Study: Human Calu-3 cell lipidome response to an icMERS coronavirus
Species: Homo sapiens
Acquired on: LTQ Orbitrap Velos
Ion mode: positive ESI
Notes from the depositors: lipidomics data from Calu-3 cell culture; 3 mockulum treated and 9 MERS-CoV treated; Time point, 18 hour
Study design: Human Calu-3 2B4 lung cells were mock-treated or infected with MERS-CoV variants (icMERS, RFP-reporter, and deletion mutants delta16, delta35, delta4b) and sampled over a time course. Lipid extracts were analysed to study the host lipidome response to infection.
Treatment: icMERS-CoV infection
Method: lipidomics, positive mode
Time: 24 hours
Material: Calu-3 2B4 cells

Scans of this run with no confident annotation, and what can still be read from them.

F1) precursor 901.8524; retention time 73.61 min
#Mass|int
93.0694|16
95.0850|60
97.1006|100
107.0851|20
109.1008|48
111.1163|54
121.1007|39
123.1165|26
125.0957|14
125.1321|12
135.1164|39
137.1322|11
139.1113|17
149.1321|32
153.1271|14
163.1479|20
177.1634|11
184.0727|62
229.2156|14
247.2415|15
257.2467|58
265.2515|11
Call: Fragments with one fitting formula: 163.1479 C12H19+, 153.1271 C10H17O+, 149.1321 C11H17+, 139.1113 C9H15O+, 137.1322 C10H17+, 135.1164 C10H15+, 125.1321 C9H17+, 125.0957 C8H13O+, 123.1165 C9H15+, 121.1007 C9H13+, 111.1163 C8H15+, 109.1008 C8H13+, 107.0851 C8H11+, 97.1006 C7H13+, 95.0850 C7H11+, 93.0694 C7H9+.

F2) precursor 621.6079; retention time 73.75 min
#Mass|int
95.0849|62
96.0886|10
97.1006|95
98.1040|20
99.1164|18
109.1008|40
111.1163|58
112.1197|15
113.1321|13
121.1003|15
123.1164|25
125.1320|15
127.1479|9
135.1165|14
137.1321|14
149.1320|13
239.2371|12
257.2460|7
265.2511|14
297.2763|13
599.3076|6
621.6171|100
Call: Fragments with one fitting formula: 149.1320 C11H17+, 137.1321 C10H17+, 135.1165 C10H15+, 127.1479 C9H19+, 125.1320 C9H17+, 123.1164 C9H15+, 121.1003 C9H13+, 113.1321 C8H17+, 111.1163 C8H15+, 109.1008 C8H13+, 99.1164 C7H15+, 97.1006 C7H13+, 95.0849 C7H11+.

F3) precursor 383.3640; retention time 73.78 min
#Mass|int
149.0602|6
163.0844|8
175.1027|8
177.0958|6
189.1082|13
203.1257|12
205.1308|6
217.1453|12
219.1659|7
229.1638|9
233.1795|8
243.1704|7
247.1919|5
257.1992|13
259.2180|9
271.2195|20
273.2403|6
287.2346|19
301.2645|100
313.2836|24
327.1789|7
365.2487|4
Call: Ion formula C28H47+; adduct and structure open. This scan alone may not settle the call. Some main peaks are unassigned, so the spectrum may be mixed.

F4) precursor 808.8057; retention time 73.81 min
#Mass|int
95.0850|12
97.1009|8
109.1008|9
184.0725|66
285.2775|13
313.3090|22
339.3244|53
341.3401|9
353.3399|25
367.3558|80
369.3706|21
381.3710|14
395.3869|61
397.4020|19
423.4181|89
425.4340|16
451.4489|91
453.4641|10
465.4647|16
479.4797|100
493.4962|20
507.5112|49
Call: Fragments with one fitting formula: 109.1008 C8H13+, 97.1009 C7H13+, 95.0850 C7H11+.

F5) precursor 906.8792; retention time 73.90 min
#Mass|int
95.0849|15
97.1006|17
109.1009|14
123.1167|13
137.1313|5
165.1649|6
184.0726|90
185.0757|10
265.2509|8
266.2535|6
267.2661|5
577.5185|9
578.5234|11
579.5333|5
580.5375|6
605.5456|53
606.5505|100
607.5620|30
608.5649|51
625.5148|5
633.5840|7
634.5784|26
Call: Fragments with one fitting formula: 123.1167 C9H15+, 109.1009 C8H13+, 97.1006 C7H13+, 95.0849 C7H11+.

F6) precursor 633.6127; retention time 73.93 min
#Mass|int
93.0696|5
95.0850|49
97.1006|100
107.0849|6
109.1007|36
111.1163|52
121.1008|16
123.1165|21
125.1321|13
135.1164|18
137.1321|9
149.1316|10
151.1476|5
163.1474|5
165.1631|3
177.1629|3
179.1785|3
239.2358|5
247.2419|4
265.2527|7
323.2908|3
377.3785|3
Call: Tentative formulas, best first: C42H81O3+ 0.85. If right, neutral C42H80O3, [M+H]+. Under C42H81O3+: peaks explained: 265.2527 C18H33O+, 247.2419 C18H31+, 239.2358 C16H31O+, 163.1474 C12H19+, 151.1476 C11H19+, 149.1316 C11H17+, 137.1321 C10H17+, 135.1164 C10H15+, 125.1321 C9H17+, 123.1165 C9H15+, 121.1008 C9H13+, 111.1163 C8H15+, 109.1007 C8H13+, 107.0849 C8H11+, 97.1006 C7H13+, 95.0850 C7H11+, 93.0696 C7H9+.

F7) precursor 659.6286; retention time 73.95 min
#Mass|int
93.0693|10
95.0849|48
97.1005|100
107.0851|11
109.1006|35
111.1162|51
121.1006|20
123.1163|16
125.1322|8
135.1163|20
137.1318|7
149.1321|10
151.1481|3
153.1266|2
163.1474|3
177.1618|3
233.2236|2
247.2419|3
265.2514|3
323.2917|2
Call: Tentative formulas, best first: C44H83O3+ 0.85. If right, neutral C44H82O3, [M+H]+. Under C44H83O3+: assigned ions: 149.1321 C11H17+, 137.1318 C10H17+, 135.1163 C10H15+, 125.1322 C9H17+, 123.1163 C9H15+, 121.1006 C9H13+, 111.1162 C8H15+, 109.1006 C8H13+, 107.0851 C8H11+, 97.1005 C7H13+, 95.0849 C7H11+, 93.0693 C7H9+.

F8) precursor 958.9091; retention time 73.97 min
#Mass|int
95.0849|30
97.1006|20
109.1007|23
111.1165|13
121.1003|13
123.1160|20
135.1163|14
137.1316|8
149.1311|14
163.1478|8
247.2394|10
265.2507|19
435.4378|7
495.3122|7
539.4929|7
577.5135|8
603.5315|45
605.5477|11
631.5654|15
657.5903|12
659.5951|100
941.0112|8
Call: Best ion formula, uncertain: C62H120NO5+. This scan alone may not settle the call.
Fragment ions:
  95.0849: C7H11+
  97.1006: C7H13+
  109.1007: C8H13+
  111.1165: C8H15+
  121.1003: C9H13+
  123.1160: C9H15+
  135.1163: C10H15+
  137.1316: C10H17+
  149.1311: C11H17+
  163.1478: C12H19+
  265.2507: C18H33O+
  603.5315: C39H71O4+
  605.5477: C39H73O4+
  631.5654: C41H75O4+
  659.5951: C43H79O4+

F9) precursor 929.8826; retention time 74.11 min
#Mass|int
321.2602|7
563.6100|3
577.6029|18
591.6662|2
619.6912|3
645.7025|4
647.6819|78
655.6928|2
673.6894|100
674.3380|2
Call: Best ion formula, uncertain: C61H117O5+. Another ion of the same compound would help confirm this.

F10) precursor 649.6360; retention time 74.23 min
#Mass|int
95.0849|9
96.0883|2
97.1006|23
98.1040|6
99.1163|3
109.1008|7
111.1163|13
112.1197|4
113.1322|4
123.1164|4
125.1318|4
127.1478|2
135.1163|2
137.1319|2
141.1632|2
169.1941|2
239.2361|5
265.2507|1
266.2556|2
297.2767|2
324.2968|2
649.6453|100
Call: Fragments with one fitting formula: 169.1941 C12H25+, 141.1632 C10H21+, 137.1319 C10H17+, 135.1163 C10H15+, 127.1478 C9H19+, 125.1318 C9H17+, 123.1164 C9H15+, 113.1322 C8H17+, 111.1163 C8H15+, 109.1008 C8H13+, 99.1163 C7H15+, 97.1006 C7H13+, 95.0849 C7H11+.

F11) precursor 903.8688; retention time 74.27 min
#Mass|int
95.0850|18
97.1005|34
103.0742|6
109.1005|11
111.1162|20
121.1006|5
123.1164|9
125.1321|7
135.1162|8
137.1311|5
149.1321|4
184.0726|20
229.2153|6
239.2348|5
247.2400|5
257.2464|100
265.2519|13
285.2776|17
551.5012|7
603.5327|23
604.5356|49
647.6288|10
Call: Best ion formula, uncertain: C59H115O5+.
Fragment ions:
  95.0850: C7H11+
  97.1005: C7H13+
  103.0742: C5H11O2+
  109.1005: C8H13+
  111.1162: C8H15+
  121.1006: C9H13+
  123.1164: C9H15+
  125.1321: C9H17+
  135.1162: C10H15+
  137.1311: C10H17+
  149.1321: C11H17+
  184.0726: C9H12O4+•
  229.2153: C14H29O2+
  257.2464: C16H33O2+
  265.2519: C18H33O+
  285.2776: C18H37O2+
  551.5012: C35H67O4+
  647.6288: C43H83O3+

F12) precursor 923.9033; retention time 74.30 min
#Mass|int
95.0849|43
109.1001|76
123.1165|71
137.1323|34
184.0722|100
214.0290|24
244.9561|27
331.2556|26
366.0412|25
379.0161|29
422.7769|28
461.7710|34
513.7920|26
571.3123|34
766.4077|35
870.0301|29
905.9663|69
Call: Fragments with one fitting formula: 137.1323 C10H17+, 123.1165 C9H15+, 109.1001 C8H13+, 95.0849 C7H11+.

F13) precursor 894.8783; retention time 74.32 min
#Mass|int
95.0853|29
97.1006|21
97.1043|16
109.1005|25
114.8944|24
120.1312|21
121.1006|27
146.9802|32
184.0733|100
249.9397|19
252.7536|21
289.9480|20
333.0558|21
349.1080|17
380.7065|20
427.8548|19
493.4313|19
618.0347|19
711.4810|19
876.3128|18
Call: Fragments with one fitting formula: 121.1006 C9H13+, 109.1005 C8H13+, 97.1006 C7H13+, 95.0853 C7H11+.

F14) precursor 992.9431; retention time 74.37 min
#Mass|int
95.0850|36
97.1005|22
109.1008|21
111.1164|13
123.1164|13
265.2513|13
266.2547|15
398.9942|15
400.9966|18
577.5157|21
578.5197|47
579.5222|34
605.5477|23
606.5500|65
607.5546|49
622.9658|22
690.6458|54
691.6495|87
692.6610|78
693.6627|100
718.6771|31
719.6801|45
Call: Best ion formula, uncertain: C63H124NO6+. The selected precursor is its M+2 isotope peak.

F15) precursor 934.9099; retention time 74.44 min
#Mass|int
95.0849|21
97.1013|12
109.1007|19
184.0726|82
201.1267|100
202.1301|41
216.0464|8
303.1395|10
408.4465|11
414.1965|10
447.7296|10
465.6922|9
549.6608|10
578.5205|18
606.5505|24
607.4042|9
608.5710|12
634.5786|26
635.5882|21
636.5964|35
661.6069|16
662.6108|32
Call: Fragments with one fitting formula: 109.1007 C8H13+, 97.1013 C7H13+, 95.0849 C7H11+.

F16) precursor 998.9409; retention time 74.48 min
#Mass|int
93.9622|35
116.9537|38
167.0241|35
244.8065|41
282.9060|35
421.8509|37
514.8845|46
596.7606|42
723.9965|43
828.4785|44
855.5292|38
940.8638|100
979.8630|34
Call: Best ion formula, uncertain: C65H124NO5+. This scan alone may not settle the call.

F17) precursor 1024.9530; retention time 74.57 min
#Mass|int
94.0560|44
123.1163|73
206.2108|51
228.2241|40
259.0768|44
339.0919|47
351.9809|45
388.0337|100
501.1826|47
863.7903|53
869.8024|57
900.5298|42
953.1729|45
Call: Best ion formula, uncertain: C67H126NO5+. This scan alone may not settle the call.

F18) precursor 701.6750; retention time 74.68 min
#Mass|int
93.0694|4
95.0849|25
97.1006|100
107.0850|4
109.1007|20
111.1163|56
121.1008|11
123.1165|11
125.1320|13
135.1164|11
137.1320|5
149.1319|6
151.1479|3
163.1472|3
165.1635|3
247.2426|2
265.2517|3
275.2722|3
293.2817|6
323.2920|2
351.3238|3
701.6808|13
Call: Tentative formulas, best first: C47H89O3+ 0.89. If right, neutral C47H88O3, [M+H]+. Under C47H89O3+: fragments: 293.2817 C20H37O+, 149.1319 C11H17+, 137.1320 C10H17+, 135.1164 C10H15+, 125.1320 C9H17+, 123.1165 C9H15+, 121.1008 C9H13+, 111.1163 C8H15+, 109.1007 C8H13+, 97.1006 C7H13+, 95.0849 C7H11+.

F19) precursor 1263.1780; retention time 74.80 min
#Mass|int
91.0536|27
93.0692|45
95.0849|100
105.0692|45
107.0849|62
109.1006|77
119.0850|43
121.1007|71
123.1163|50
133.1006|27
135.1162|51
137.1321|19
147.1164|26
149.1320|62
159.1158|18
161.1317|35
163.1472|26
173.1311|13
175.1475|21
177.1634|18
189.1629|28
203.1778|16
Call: Fragments with one fitting formula: 173.1311 C13H17+, 163.1472 C12H19+, 161.1317 C12H17+, 159.1158 C12H15+, 149.1320 C11H17+, 147.1164 C11H15+, 137.1321 C10H17+, 135.1162 C10H15+, 133.1006 C10H13+, 123.1163 C9H15+, 121.1007 C9H13+, 119.0850 C9H11+, 109.1006 C8H13+, 107.0849 C8H11+, 105.0692 C8H9+, 95.0849 C7H11+, 93.0692 C7H9+, 91.0536 C7H7+.

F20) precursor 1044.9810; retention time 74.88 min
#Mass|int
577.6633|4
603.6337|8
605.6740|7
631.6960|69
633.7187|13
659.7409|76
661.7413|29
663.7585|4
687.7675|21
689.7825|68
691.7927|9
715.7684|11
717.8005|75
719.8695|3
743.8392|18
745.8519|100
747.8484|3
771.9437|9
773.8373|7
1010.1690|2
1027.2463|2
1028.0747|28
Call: Best ion formula, uncertain: C67H130NO6+.
Fragment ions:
  659.7409: C47H95+
  715.7684: C50H99O+
  745.8519: C53H109+

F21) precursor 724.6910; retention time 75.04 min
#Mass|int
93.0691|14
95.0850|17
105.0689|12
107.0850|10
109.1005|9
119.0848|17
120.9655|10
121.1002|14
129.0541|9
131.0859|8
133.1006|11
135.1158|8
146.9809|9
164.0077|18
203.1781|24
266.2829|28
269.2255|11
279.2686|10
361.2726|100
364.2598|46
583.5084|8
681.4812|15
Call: Best ion formula, uncertain: C49H90NO2+. This scan alone may not settle the call.

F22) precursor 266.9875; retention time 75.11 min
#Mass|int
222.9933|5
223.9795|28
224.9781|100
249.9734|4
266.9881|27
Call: Reads as inorganic or metal-containing ion.
